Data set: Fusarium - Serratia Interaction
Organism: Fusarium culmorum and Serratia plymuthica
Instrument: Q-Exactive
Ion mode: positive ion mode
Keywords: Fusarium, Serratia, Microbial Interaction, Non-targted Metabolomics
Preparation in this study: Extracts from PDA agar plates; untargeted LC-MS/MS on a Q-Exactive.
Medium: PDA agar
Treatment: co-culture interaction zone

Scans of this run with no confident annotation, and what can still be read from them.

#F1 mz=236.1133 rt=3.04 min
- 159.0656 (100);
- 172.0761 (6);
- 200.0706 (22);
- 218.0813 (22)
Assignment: Likely triacetin, CC(=O)OCC(COC(C)=O)OC(C)=O or a close isomer (C9H14O6, [M+NH4]+).
Possible structures for C9H14O6 [M+NH4]+ (probability): triacetin, CC(=O)OCC(COC(C)=O)OC(C)=O (0.45); other (0.55)
Peaks: 159.0656: C7H11O4+

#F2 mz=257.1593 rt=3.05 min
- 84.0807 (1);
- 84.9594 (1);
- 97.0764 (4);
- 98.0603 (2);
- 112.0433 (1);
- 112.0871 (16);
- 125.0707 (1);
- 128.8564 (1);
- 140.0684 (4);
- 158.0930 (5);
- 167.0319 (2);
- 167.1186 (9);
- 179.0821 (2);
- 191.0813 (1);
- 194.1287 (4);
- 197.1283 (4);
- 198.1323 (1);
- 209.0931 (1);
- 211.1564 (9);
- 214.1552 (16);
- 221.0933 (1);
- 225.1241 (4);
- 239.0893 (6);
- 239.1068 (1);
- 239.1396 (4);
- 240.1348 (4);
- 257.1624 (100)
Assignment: Likely formula C11H20N4O3 ([M+H]+, ion C11H21N4O3+). Class: Carboxylic acids and derivatives.
Peaks: 257.1624: precursor; 240.1348: C11H18N3O3+; 214.1552: C10H20N3O2+; 211.1564: C10H19N4O+; 197.1283: C10H17N2O2+; 194.1287: C10H16N3O+; 179.0821: C9H11N2O2+; 167.1186: C9H15N2O+; 158.0930: C6H12N3O2+; 125.0707: C6H9N2O+; 112.0871: C5H10N3+; 98.0603: C5H8NO+; 97.0764: C5H9N2+; 84.0807: C5H10N+

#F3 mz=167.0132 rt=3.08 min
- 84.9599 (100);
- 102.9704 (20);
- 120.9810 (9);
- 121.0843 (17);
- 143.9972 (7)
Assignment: Likely inorganic or metal-containing ion.

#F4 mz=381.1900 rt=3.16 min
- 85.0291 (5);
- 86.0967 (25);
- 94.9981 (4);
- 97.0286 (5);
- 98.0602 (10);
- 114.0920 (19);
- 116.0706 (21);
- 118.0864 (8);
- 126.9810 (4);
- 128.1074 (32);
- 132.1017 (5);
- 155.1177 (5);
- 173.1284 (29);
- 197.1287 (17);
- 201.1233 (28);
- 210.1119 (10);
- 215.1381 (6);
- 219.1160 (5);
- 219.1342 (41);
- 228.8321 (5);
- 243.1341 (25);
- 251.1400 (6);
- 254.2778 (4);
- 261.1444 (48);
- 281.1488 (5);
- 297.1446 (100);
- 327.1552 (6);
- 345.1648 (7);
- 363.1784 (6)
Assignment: Likely formula C15H28N2O9 ([M+H]+, ion C15H29N2O9+).
Peaks: 363.1784: C15H27N2O8+; 345.1648: C15H25N2O7+; 327.1552: C15H23N2O6+; 297.1446: C14H21N2O5+; 281.1488: C14H21N2O4+; 261.1444: C11H21N2O5+; 251.1400: C13H19N2O3+; 243.1341: C11H19N2O4+; 219.1342: C9H19N2O4+; 215.1381: C10H19N2O3+; 201.1233: C9H17N2O3+; 197.1287: C10H17N2O2+; 173.1284: C8H17N2O2+; 155.1177: C8H15N2O+; 132.1017: C6H14NO2+; 128.1074: C7H14NO+; 118.0864: C5H12NO2+; 116.0706: C5H10NO2+; 114.0920: C6H12NO+; 98.0602: C5H8NO+; 97.0286: C5H5O2+; 94.9981: CH3O5+; 86.0967: C5H12N+; 85.0291: C4H5O2+

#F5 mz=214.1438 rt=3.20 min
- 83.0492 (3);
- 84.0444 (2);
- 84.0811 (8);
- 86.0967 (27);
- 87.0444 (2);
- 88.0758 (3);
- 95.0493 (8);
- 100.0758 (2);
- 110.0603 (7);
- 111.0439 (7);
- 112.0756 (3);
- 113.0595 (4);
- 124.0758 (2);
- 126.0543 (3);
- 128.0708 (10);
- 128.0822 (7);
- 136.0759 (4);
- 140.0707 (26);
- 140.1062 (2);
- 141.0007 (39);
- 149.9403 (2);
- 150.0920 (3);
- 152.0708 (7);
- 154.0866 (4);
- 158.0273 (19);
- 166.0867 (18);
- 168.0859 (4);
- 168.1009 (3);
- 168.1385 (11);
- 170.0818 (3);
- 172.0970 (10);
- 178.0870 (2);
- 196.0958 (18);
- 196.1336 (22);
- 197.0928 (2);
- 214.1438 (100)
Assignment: Composition C11H20NO3+; not identified further.
Peaks: 214.1438: precursor; 196.1336: C11H18NO2+; 172.0970: C8H14NO3+; 170.0818: C8H12NO3+; 168.1385: C10H18NO+; 166.0867: C9H12NO2+; 154.0866: C8H12NO2+; 152.0708: C8H10NO2+; 150.0920: C9H12NO+; 140.1062: C8H14NO+; 140.0707: C7H10NO2+; 136.0759: C8H10NO+; 128.0708: C6H10NO2+; 126.0543: C6H8NO2+; 124.0758: C7H10NO+; 113.0595: C6H9O2+; 112.0756: C6H10NO+; 111.0439: C6H7O2+; 110.0603: C6H8NO+; 100.0758: C5H10NO+; 95.0493: C6H7O+; 88.0758: C4H10NO+; 87.0444: C4H7O2+; 86.0967: C5H12N+; 84.0811: C5H10N+; 84.0444: C4H6NO+; 83.0492: C5H7O+

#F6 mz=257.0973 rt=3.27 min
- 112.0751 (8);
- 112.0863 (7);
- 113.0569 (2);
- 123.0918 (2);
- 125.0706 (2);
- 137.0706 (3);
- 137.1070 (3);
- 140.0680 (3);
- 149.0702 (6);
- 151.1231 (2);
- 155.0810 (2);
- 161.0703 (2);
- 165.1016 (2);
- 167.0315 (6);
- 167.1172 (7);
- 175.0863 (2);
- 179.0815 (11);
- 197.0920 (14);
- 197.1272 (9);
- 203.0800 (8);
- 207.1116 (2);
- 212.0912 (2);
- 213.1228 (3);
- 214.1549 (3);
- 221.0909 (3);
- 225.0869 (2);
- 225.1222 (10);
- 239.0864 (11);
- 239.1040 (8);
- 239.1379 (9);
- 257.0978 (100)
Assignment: Precursor loses H2O to 239.0864. Small ions: 151.1231 C9H15N2+, 123.0918 C7H11N2+. No confident formula. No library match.

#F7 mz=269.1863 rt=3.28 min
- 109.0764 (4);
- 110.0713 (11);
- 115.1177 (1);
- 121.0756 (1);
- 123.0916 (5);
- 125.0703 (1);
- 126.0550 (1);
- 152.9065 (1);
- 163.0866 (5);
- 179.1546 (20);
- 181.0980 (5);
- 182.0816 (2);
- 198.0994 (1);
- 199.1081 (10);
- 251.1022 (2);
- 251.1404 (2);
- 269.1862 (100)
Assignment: Small ions: 123.0916 C7H11N2+, 121.0756 C7H9N2+, 109.0764 C6H9N2+. No confident formula. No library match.

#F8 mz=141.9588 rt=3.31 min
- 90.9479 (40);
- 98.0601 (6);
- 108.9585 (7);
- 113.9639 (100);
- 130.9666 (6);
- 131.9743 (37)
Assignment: Likely inorganic or metal-containing ion.
